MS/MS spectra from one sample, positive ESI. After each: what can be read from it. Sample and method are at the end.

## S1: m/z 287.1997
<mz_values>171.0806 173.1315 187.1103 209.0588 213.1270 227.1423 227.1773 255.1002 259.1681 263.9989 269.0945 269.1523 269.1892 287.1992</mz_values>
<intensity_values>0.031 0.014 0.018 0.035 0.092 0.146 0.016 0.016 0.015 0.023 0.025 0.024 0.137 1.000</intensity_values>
<assignment>"C12H11O+" "C13H17+" "C13H15O+" "" "C15H17O+" "C16H19O+" "" "" "C17H23O2+" "" "" "" "C19H25O+" "C19H27O2+ precursor"</assignment>
Annotation: Ion C19H27O2+, likely [M+H]+ of C19H26O2; structure open. Class: Prenol lipids. Elutes at 531 s.
Candidates for C19H26O2 [M+H]+, with the chance of each: 40% 19-Nor-4-hydroxyabieta-8,11,13-trien-7-one, CC(C)c1ccc2c(c1)C(=O)CC1C(C)(O)CCCC21C | 10% 1,12-dihydroxy-20-norabieta-5(10),8,11,13-tetraene, CC(C)c1cc2c(cc1O)C1=C(CC2)C(C)(C)CCC1O | 6% COc1cc2c(cc1C(C)C)C=C1C(C)(O)CCCC12C | 44% not listed

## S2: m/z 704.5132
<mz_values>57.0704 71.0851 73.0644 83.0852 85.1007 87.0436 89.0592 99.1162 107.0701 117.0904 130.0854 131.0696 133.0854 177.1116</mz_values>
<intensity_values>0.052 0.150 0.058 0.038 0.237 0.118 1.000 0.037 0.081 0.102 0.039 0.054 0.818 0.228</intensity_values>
<assignment>"C4H9+" "C5H11+" "C4H9O+" "" "C6H13+" "C4H7O2+" "C4H9O2+" "" "C4H11O3+" "C6H13O2+" "" "C6H11O3+" "C6H13O3+" "C8H17O4+"</assignment>
Annotation: [M+NH4]+ of C34H70O13; a weak lead is CCCCCCCCCCOCCOCCOCCOCCOCCOCCOCCOCCOCCOCCOCCOCCO or something close to it. Class: Organooxygen compounds. Elutes at 564 s.
Candidates for C34H70O13 [M+NH4]+, with the chance of each: 52% CCCCCCCCCCOCCOCCOCCOCCOCCOCCOCCOCCOCCOCCOCCOCCO | 48% not listed

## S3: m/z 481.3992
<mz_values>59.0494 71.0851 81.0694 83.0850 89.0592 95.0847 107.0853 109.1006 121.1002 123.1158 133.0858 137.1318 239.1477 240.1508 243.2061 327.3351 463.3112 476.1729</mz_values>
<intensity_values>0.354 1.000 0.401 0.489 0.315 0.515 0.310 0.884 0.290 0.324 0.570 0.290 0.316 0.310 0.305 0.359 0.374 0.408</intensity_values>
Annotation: Small ions: 137.1318 C10H17+, 133.0858 C6H13O3+, 109.1006 C8H13+, 107.0853 C8H11+, 95.0847 C7H11+, 89.0592 C4H9O2+, 83.0850 C6H11+, 81.0694 C6H9+, 71.0851 C5H11+, 59.0494 C3H7O+. Often a marker: 133.0858 (polyethylene glycol unit), 89.0592 (polyethylene glycol unit); isomers are possible. Elutes at 636 s.

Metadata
Source given for the study: environmental samples
Instrument: LTQ Orbitrap Elite
Sample metadata: material: sea spray aerosol on filter
Data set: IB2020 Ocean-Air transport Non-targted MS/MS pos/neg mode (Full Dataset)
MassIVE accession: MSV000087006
